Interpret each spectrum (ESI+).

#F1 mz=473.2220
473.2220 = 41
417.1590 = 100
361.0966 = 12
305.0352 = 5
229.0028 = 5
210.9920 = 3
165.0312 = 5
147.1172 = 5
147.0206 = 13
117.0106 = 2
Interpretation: Mass differences fit C4H8 to 417.1590. Candidate ion formulas, none certain: C23H39O6P2+, score 0.26. Eluted at 4.5 min.

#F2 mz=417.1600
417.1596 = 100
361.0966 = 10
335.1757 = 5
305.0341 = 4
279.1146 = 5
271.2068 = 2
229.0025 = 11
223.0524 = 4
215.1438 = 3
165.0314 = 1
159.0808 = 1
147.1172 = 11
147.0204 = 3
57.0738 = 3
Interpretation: Tentatively CC(C)(C)c1ccc(OP2OCC3(COP(O)OC3)CO2)c(C(C)(C)C)c1 (C19H30O6P2, [M+H]+). Class: Benzene and substituted derivatives. Eluted at 4.6 min.
Fragment ions: m/z 417.1596 C19H31O6P2+ precursor | m/z 361.0966 C15H23O6P2+ | m/z 305.0341 C11H15O6P2+ | m/z 279.1146 C15H20O3P+ | m/z 229.0025 C5H11O6P2+ | m/z 223.0524 C11H12O3P+ | m/z 215.1438 C15H19O+ | m/z 159.0808 C11H11O+ | m/z 147.1172 C11H15+ | m/z 147.0204 C5H8O3P+
Candidates for C19H30O6P2 [M+H]+, with the chance of each: CC(C)(C)c1ccc(OP2OCC3(COP(O)OC3)CO2)c(C(C)(C)C)c1 0.66 | not listed 0.34

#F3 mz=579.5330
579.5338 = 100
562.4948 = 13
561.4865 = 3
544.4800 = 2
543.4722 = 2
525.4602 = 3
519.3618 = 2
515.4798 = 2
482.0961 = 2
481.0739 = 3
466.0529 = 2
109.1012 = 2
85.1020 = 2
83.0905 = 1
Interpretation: By mass alone: 109.1012 C8H13+, 85.1020 C6H13+. Eluted at 4.6 min.

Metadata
Organism: Homo sapiens
Run details: material: plasma; method: QTOF positive mode
Dataset: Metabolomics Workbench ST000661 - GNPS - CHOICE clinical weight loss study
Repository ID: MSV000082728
